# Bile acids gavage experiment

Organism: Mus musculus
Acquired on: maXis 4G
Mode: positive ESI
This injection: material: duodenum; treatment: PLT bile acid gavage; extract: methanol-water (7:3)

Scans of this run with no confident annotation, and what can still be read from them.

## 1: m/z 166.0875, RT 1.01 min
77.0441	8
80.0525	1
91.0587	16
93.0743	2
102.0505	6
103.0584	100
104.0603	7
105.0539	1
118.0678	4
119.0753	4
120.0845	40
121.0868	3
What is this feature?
Tentative composition C9H12NO2+. Some main peaks are unassigned, so the spectrum may be mixed.

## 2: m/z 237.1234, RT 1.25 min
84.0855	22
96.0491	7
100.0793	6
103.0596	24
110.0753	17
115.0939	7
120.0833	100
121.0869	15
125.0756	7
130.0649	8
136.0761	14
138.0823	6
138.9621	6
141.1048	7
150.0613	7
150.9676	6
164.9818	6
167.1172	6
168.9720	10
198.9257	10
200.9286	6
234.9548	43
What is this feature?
Tentative composition C12H17N2O3+. A better scan would help confirm this. Some main peaks are unassigned, so the spectrum may be mixed.

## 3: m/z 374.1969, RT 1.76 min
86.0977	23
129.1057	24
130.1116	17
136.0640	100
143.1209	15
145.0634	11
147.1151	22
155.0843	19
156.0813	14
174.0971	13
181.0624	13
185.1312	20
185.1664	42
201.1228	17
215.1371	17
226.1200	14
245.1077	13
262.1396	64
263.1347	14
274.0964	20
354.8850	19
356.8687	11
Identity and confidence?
Small ions: 156.0813 C11H10N+, 86.0977 C5H12N+. Possible markers: 86.0977 (leucine or isoleucine immonium). No formula scored well. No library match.

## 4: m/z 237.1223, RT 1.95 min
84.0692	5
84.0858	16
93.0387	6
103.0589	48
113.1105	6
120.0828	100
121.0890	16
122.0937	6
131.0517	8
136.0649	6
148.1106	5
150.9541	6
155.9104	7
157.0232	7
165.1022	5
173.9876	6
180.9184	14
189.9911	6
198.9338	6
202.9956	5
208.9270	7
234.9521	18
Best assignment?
C12H17N2O3+; most likely C12H16N2O3 as [M+H]+. No structure assigned. Some main peaks are unassigned, so the spectrum may be mixed.

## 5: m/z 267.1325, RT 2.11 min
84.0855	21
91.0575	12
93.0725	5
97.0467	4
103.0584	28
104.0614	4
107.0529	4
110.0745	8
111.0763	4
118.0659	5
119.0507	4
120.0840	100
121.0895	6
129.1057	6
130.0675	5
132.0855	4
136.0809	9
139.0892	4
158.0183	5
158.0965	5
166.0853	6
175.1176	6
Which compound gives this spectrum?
Tentative composition C13H19N2O4+. Some main peaks are unassigned, so the spectrum may be mixed.

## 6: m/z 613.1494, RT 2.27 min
97.0335	30
136.0651	100
137.0686	7
137.0807	9	C5H13O4+
146.0623	9
150.0760	6	C5H12NO4+
152.0584	26
188.0709	17
193.0448	5	C5H9N2O6+
193.0961	13
211.0595	7
213.0129	5
221.0922	6
234.1446	5	C9H20N3O4+
235.1136	8
250.0938	7
268.1055	8
281.0175	6
348.0708	36
349.0660	8
425.1763	5	C17H25N6O7+ (loss of C3HN4O4P)
462.1027	24
Identity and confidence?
Tentative composition C20H26N10O11P+. Class: Purine nucleotides.
Possible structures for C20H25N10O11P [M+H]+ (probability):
  Nc1nc2c(ncn2C2OC(COP(=O)(O)OC3C(CO)OC(n4cnc5c(N)ncnc54)C3O)C(O)C2O)c(=O)[nH]1 (23%)
  Nc1nc2c(ncn2C2OC(CO)C(O)C2OP(=O)(O)OCC2OC(n3cnc4c(N)ncnc43)C(O)C2O)c(=O)[nH]1 (11%)
  Nc1nc2c(ncn2C2OC(CO)C(OP(=O)(O)OCC3OC(n4cnc5c(N)ncnc54)C(O)C3O)C2O)c(=O)[nH]1 (8%)
  not listed (58%)

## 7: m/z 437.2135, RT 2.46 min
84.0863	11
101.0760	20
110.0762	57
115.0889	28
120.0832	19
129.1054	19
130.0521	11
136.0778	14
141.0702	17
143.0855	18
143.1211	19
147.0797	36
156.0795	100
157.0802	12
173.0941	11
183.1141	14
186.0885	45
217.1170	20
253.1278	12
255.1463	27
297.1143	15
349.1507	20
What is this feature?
Small ions: 143.0855 C11H11+, 141.0702 C11H9+. No formula scored well. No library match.

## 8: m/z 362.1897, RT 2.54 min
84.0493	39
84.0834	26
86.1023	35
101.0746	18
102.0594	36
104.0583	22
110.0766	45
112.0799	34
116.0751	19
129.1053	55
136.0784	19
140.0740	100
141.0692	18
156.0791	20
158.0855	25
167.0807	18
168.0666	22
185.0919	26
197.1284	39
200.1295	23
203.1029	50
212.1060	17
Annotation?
Composition C15H28N3O7+; not identified further. A better scan would help confirm this. Some main peaks are unassigned, so the spectrum may be mixed.

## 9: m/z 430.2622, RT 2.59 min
84.0502	14
84.0885	12
86.1024	43
102.0571	12
110.0758	13
129.1050	22
130.0534	73
143.1209	43
147.0789	100
155.0849	8	C12H11+
156.0770	8	C6H10N3O2+
157.1346	13	C8H17N2O+
158.0978	8	C11H12N+
171.1146	28
173.1307	15
175.1226	13	C11H15N2+
186.1215	10
187.1080	19	C8H15N2O3+
201.1238	10	C9H17N2O3+
203.1038	17	C8H15N2O4+
215.1397	16	C10H19N2O3+
260.1569	16
Annotation?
C19H36N5O6+; most likely C19H35N5O6 as [M+H]+. No structure assigned.

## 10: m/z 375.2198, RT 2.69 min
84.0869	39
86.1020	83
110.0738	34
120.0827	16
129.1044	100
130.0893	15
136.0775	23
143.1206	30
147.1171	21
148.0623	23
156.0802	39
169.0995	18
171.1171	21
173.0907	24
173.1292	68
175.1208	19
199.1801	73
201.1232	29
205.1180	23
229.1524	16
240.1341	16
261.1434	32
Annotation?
Small ions: 171.1171 C13H15+, 147.1171 C11H15+. No formula scored well. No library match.

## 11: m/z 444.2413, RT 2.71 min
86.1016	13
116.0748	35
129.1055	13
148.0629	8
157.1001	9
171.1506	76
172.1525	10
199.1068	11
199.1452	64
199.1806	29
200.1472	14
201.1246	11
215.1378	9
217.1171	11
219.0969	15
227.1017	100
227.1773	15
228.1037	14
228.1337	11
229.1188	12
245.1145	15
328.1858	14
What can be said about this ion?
Small ions: 171.1506 C9H19N2O+. No formula scored well. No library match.

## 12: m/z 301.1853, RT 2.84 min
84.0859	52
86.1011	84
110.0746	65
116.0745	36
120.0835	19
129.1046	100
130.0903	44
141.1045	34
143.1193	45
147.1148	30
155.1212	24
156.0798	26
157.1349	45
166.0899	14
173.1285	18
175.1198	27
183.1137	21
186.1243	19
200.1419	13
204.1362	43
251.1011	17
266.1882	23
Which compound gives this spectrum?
Small ions: 157.1349 C8H17N2O+, 143.1193 C7H15N2O+. No formula scored well. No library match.

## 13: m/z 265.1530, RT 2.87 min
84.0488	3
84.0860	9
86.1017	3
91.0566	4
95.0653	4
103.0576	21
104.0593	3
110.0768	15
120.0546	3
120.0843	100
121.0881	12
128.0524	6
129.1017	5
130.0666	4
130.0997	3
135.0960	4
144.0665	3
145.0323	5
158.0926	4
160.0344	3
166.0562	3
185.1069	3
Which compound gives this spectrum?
Composition C14H21N2O3+; not identified further. A better scan would help confirm this. Some main peaks are unassigned, so the spectrum may be mixed.

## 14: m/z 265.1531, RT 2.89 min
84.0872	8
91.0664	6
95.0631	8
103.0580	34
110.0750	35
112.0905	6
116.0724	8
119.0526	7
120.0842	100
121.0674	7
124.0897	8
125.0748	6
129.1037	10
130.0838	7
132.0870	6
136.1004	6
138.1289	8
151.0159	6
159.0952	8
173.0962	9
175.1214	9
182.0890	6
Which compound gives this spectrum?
C14H21N2O3+; most likely C14H20N2O3 as [M+H]+. No structure assigned. Some main peaks are unassigned, so the spectrum may be mixed.

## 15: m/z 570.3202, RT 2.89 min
102.0590	4
129.1054	5
155.0848	5	C12H11+
157.0999	10
169.0996	8
183.1141	13	C9H15N2O2+
186.0881	17	C7H12N3O3+
197.1281	4
212.1018	7
215.1389	100	C10H19N2O3+
216.1419	10
228.1346	4	C10H18N3O3+
229.1287	19
230.1119	4
244.1275	4
254.1485	7
257.1247	27
285.1534	9
311.1707	9
328.1962	13
356.1921	9
357.2008	4
What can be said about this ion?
C25H44N7O8+; most likely C25H43N7O8 as [M+H]+. No structure assigned.

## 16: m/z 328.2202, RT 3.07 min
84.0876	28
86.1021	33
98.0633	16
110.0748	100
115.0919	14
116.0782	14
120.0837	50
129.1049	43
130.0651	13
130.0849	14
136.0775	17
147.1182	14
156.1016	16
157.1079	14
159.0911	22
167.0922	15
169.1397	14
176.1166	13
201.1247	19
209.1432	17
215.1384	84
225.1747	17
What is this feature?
Tentative composition C16H30N3O4+. This spectrum alone may not be enough to confirm it. Some main peaks are unassigned, so the spectrum may be mixed.

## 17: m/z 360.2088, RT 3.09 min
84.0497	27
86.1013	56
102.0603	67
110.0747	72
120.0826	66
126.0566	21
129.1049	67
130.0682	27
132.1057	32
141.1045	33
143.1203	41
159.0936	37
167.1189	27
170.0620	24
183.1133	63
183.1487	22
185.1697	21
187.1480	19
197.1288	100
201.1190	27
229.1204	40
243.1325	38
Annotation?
Composition C16H30N3O6+; not identified further. A better scan would help confirm this. Some main peaks are unassigned, so the spectrum may be mixed.

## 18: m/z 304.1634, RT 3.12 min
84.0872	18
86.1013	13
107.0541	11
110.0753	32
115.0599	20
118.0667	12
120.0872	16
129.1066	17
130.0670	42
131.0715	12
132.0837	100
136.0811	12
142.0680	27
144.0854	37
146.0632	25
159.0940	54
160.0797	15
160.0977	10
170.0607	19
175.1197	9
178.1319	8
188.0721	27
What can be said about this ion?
Tentative composition C16H22N3O3+. Some main peaks are unassigned, so the spectrum may be mixed.

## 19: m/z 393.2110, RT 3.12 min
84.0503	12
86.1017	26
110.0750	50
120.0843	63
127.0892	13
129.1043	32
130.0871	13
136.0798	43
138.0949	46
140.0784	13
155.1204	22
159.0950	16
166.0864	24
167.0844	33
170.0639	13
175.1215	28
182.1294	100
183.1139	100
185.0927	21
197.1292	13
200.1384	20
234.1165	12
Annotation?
No formula scored well. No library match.

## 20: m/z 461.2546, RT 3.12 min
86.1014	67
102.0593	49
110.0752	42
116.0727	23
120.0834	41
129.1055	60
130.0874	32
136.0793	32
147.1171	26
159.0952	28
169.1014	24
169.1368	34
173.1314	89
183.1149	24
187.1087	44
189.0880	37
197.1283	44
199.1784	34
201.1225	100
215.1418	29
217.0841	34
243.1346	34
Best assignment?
Small ions: 169.1014 C13H13+, 147.1171 C11H15+, 130.0874 C6H12NO2+. No formula scored well. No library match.

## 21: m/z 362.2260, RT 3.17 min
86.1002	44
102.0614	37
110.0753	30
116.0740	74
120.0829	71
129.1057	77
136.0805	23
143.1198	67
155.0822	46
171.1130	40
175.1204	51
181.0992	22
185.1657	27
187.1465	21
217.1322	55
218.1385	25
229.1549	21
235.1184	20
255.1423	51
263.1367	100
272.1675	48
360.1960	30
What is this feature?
No formula scored well. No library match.

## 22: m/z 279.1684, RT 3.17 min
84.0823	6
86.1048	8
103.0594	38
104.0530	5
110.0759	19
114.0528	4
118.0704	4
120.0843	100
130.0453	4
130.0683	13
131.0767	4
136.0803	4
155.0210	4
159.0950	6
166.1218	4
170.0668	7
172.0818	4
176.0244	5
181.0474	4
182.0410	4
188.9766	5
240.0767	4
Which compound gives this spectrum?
C15H23N2O3+; most likely C15H22N2O3 as [M+H]+. No structure assigned. Some main peaks are unassigned, so the spectrum may be mixed.
